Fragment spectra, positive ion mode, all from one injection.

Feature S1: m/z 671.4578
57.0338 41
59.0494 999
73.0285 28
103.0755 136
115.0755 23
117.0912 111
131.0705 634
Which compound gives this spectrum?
Formula candidates: C33H67O13+ (score 0.68, explains 100%). If right, neutral C33H66O13, [M+H]+. If C33H67O13+: peaks explained: 131.0705 C6H11O3+, 117.0912 C6H13O2+, 103.0755 C5H11O2+, 59.0494 C3H7O+, 57.0338 C3H5O+. RT = 1118 s

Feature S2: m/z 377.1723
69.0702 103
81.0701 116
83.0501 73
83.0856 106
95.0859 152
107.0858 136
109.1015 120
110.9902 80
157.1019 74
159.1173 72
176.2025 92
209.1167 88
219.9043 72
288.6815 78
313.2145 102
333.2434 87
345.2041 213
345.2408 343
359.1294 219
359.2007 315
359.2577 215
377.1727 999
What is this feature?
Best ion formula, uncertain: C19H30KO5+. This ion alone may not settle the call. RT = 1179 s

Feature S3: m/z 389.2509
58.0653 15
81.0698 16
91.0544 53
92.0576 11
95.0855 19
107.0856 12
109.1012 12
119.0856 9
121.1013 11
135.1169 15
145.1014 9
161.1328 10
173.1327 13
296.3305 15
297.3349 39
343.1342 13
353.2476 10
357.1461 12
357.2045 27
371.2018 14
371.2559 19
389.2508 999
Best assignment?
Fragments with one fitting formula: 173.1327 C13H17+, 161.1328 C12H17+, 145.1014 C11H13+, 135.1169 C10H15+, 121.1013 C9H13+, 119.0856 C9H11+, 109.1012 C8H13+, 107.0856 C8H11+, 95.0855 C7H11+, 91.0544 C7H7+, 81.0698 C6H9+, 58.0653 C3H8N+. RT = 1159 s

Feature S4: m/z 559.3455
59.0494 115 C3H7O+
60.0528 15
117.0548 154 C5H9O3+
117.0912 11 C6H13O2+
118.0582 34
131.0708 7 C6H11O3+
559.3465 999 C27H52NaO10+ precursor
What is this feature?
Ion C27H52NaO10+, likely [M+Na]+ of C27H52O10; structure open. This ion alone may not settle the call. Confidence 0.87. RT = 1054 s

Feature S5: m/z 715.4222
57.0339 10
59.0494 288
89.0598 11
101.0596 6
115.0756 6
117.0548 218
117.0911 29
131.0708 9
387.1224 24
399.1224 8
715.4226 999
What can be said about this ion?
Fragments with one fitting formula: 117.0911 C6H13O2+, 117.0548 C5H9O3+, 59.0494 C3H7O+. Formula candidates: C44H59O8+ (score 0.23, explains 96%); C32H63N2O15+ (score 0.19, explains 92%). RT = 1127 s

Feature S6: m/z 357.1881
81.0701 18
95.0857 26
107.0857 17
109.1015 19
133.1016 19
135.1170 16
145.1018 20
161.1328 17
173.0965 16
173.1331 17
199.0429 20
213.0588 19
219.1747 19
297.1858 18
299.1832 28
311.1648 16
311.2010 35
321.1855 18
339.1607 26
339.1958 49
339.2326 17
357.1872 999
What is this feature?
Fragments with one fitting formula: 173.1331 C13H17+, 161.1328 C12H17+, 145.1018 C11H13+, 135.1170 C10H15+, 133.1016 C10H13+, 109.1015 C8H13+, 107.0857 C8H11+, 95.0857 C7H11+, 81.0701 C6H9+. RT = 1033 s

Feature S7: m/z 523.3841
57.0338 999 C3H5O+
59.0494 368 C3H7O+
69.0700 53 C5H9+
81.0701 79 C6H9+
83.0856 34
89.0598 62 C4H9O2+
95.0857 57 C7H11+
97.0649 36
97.1016 40 C7H13+
99.0807 150 C6H11O+
101.0962 40 C6H13O+
107.0857 48 C8H11+
109.1013 33
115.0757 145 C6H11O2+
117.0910 55 C6H13O2+
121.1016 43 C9H13+
135.1170 53 C10H15+
149.1326 46 C11H17+
157.1225 113 C9H17O2+
177.1643 33
505.2546 34
505.2931 85
Identity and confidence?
Ion C27H55O9+, likely [M+H]+ of C27H54O9; structure open. Class: Organooxygen compounds. Confidence 0.76. RT = 1138 s

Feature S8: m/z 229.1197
119.0857 101 C9H11+ (loss of C4H7NaO2)
131.0858 137 C10H11+ (loss of C3H7NaO2)
133.1015 109 C10H13+ (loss of C3H5NaO2)
145.1016 226 C11H13+ (loss of C2H5NaO2)
155.0858 106 C12H11+ (loss of CH7NaO2)
157.1012 164 C12H13+ (loss of CH5NaO2)
159.0810 117 C11H11O+ (loss of C2H7NaO)
159.1171 328 C12H15+ (loss of CH3NaO2)
169.1015 198 C13H13+ (loss of H5NaO2)
171.1172 214 C13H15+ (loss of H3NaO2)
173.0966 274 C12H13O+ (loss of CH5NaO)
173.1328 326
183.1172 255
185.1329 253
187.1121 257 C13H15O+ (loss of H3NaO)
187.1484 246
199.1487 241
201.1275 132
201.1641 167
211.1121 157
211.1485 646
229.1226 999 C13H18NaO2+ precursor
Annotation?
Best ion formula, uncertain: C13H18NaO2+. This ion alone may not settle the call. Confidence 0.71. RT = 1123 s

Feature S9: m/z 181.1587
55.0546 98 C4H7+ (loss of C8H14O)
67.0544 150 C5H7+ (loss of C7H14O)
69.0701 126 C5H9+ (loss of C7H12O)
81.0701 512 C6H9+ (loss of C6H12O)
83.0857 239 C6H11+ (loss of C6H10O)
85.0649 113 C5H9O+ (loss of C7H12)
93.0701 145 C7H9+ (loss of C5H12O)
95.0857 264 C7H11+ (loss of C5H10O)
97.0650 97 C6H9O+ (loss of C6H12)
97.1014 94 C7H13+ (loss of C5H8O)
107.0857 283 C8H11+ (loss of C4H10O)
111.0806 190 C7H11O+ (loss of C5H10)
121.1014 629 C9H13+ (loss of C3H8O)
125.0600 73
135.0807 120
135.1170 210 C10H15+ (loss of C2H6O)
149.0236 999
163.0393 572
163.1120 276
163.1483 749 C12H19+ (loss of H2O)
166.0782 203
181.1589 987 C12H21O+ precursor
What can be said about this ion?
The ion is C12H21O+. Confidence 1.00. RT = 1081 s

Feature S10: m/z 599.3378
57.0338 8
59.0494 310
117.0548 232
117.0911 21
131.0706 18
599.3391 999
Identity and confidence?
Fragments with one fitting formula: 131.0706 C6H11O3+, 117.0911 C6H13O2+, 117.0548 C5H9O3+, 59.0494 C3H7O+. Formula candidates: C38H47O6+ (score 0.41, explains 95%); C26H51N2O13+ (score 0.10, explains 95%). RT = 1079 s

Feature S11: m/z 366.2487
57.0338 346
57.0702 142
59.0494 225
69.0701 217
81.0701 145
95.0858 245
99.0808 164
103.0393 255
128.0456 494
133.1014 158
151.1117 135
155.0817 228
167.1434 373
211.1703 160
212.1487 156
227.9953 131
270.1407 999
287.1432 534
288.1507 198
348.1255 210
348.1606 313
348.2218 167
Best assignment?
Best ion formula, uncertain: C17H36NO7+. This spectrum alone may not be enough to confirm it. RT = 1047 s

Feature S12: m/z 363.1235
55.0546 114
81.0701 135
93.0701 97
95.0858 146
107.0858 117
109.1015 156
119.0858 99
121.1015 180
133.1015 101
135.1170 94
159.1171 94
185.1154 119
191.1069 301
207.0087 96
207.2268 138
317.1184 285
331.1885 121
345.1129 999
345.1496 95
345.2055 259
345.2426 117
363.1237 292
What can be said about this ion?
Neutral losses: H2O to 345.1129, CH2O2 to 317.1184. Formula candidates: C22H19O5+ (score 0.83, explains 73%). If C22H19O5+: main product ions: 345.1129 C22H17O4+, 317.1184 C21H17O3+, 133.1015 C10H13+, 119.0858 C9H11+, 107.0858 C8H11+, 95.0858 C7H11+, 93.0701 C7H9+, 81.0701 C6H9+, 55.0546 C4H7+. RT = 1067 s

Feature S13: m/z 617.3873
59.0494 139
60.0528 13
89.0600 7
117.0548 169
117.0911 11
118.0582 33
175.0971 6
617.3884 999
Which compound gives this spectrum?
Fragments with one fitting formula: 117.0911 C6H13O2+, 117.0548 C5H9O3+, 59.0494 C3H7O+. Formula candidates: C30H58NaO11+ (score 0.22, explains 78%). RT = 1085 s

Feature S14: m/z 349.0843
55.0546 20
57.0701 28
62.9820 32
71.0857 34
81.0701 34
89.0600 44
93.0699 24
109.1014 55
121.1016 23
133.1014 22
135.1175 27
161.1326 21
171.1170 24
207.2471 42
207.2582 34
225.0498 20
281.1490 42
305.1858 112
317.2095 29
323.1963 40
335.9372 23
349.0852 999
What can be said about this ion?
Fragments with one fitting formula: 171.1170 C13H15+, 135.1175 C10H15+, 133.1014 C10H13+, 121.1016 C9H13+, 109.1014 C8H13+, 93.0699 C7H9+, 89.0600 C4H9O2+, 81.0701 C6H9+, 71.0857 C5H11+, 57.0701 C4H9+, 55.0546 C4H7+. RT = 1208 s

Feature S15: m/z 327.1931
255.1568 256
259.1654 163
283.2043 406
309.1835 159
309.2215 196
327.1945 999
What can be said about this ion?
The ion is C19H28NaO3+. This ion alone may not settle the call. RT = 1209 s

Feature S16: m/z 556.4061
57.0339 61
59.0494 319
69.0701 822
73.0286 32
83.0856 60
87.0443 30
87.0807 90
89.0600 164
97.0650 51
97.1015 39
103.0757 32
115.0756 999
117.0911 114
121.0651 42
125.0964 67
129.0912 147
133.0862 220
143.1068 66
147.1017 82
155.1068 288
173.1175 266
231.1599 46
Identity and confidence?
Fragments with one fitting formula: 173.1175 C9H17O3+, 155.1068 C9H15O2+, 147.1017 C7H15O3+, 143.1068 C8H15O2+, 133.0862 C6H13O3+, 129.0912 C7H13O2+, 125.0964 C8H13O+, 117.0911 C6H13O2+, 115.0756 C6H11O2+, 97.0650 C6H9O+, 89.0600 C4H9O2+, 87.0807 C5H11O+, 83.0856 C6H11+, 69.0701 C5H9+, 59.0494 C3H7O+, 57.0339 C3H5O+. Formula candidates: C27H58NO10+ (score 0.46, explains 100%). RT = 1114 s

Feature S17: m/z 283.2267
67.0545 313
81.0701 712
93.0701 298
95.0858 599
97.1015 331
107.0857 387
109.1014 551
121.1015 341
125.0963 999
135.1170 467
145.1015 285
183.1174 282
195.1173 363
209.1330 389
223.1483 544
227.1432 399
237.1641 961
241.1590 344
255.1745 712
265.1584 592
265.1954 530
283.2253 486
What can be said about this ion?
Best ion formula, uncertain: C17H31O3+. RT = 1150 s

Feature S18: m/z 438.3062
57.0338 48 C3H5O+
59.0494 45 C3H7O+
69.0700 522 C5H9+
87.0806 60 C5H11O+
89.0598 30
97.0649 71 C6H9O+
101.0600 45 C5H9O2+
115.0756 999 C6H11O2+
133.0861 83 C6H13O3+
147.1017 44 C7H15O3+
155.1069 201 C9H15O2+
173.1175 145 C9H17O3+
213.1486 41 C12H21O3+
270.1404 41
Which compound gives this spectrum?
Best ion formula, uncertain: C21H44NO8+. Confidence 0.58. RT = 1050 s

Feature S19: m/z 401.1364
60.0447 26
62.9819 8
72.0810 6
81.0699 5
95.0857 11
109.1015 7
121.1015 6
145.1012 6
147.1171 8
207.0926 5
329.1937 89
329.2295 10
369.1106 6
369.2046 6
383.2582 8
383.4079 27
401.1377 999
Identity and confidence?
Best ion formula, uncertain: C23H22NaO5+. This ion alone may not settle the call. RT = 1199 s

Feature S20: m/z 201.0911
57.0702 58
81.0700 85 C6H9+ (loss of C7H4O2)
95.0857 95
105.0702 80 C8H9+ (loss of C5H4O2)
107.0857 83
117.0701 57 C9H9+ (loss of C4H4O2)
119.0858 77 C9H11+ (loss of C4H2O2)
131.0858 237 C10H11+ (loss of C3H2O2)
133.1016 68
143.0860 61 C11H11+ (loss of C2H2O2)
145.0652 57 C10H9O+ (loss of C3H4O)
145.1015 558 C11H13+ (loss of C2O2)
155.0860 79 C12H11+ (loss of CH2O2)
157.1016 96 C12H13+ (loss of CO2)
159.0807 423 C11H11O+ (loss of C2H2O)
159.1171 669
173.0965 200 C12H13O+ (loss of CO)
173.1328 382
183.0806 60 C13H11O+ (loss of H2O)
183.1174 190
186.1044 60
201.0915 999 C13H13O2+ precursor
What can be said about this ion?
The ion is C13H13O2+. Confidence 1.00. RT = 1037 s.
Chance of each structure for C13H14O3 [M+H-H2O]+: Eupatoriochromene, CC(=O)c1cc2c(cc1O)OC(C)(C)C=C2 (11%) | other (89%)

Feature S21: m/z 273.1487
69.0700 16 C5H9+
81.0700 11 C6H9+ (loss of C11H12O3)
83.0857 10 C6H11+ (loss of C11H10O3)
95.0857 12 C7H11+ (loss of C10H10O3)
107.0858 11 C8H11+ (loss of C9H10O3)
121.1015 11 C9H13+ (loss of C8H8O3)
145.1015 12 C11H13+ (loss of C6H8O3)
157.1015 11 C12H13+ (loss of C5H8O3)
171.1172 12 C13H15+ (loss of C4H6O3)
185.1328 10 C14H17+ (loss of C3H4O3)
199.1484 10 C15H19+ (loss of C2H2O3)
213.1276 25 C15H17O+ (loss of C2H4O2)
213.1641 16
215.1436 10 C15H19O+ (loss of C2H2O2)
227.1433 14 C16H19O+ (loss of CH2O2)
227.1797 15
241.1224 23 C16H17O2+ (loss of CH4O)
242.0859 14
255.1376 29 C17H19O2+ (loss of H2O)
255.1744 31
258.0809 18
273.1486 999 C17H21O3+ precursor
What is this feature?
The ion is C17H21O3+. Confidence 0.98. RT = 1037 s

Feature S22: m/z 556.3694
57.0338 52 C3H5O+
59.0494 233 C3H7O+
69.0701 803 C5H9+
83.0857 41 C6H11+
87.0806 91 C5H11O+
89.0599 134 C4H9O2+
97.0649 41 C6H9O+
97.1014 34
103.0392 55 C4H7O3+
115.0756 999 C6H11O2+
117.0549 102 C5H9O3+
117.0913 60 C6H13O2+
125.0964 60 C8H13O+
129.0912 59 C7H13O2+
133.0862 207 C6H13O3+
143.1069 66 C8H15O2+
147.1018 73 C7H15O3+
149.1328 36
155.1070 264 C9H15O2+
167.1434 65 C11H19O+
173.1176 240 C9H17O3+
211.1694 54 C13H23O2+
Identity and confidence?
Best ion formula, uncertain: C26H54NO11+. This spectrum alone may not be enough to confirm it. Confidence 0.57. RT = 1092 s.
Chance of each structure for C26H50O11 [M+NH4]+: CCCCCCCCCC(=O)OCCOCCOCCOCCOCCOCCOCCOCC(=O)O (29%) | other (71%)

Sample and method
Instrument: Q Exactive HF
Setting: river, Luxembourg monitoring
Extract: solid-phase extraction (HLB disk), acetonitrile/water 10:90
Method: LC-HRMS Q Exactive HF, positive mode
Material: river surface water
Dataset: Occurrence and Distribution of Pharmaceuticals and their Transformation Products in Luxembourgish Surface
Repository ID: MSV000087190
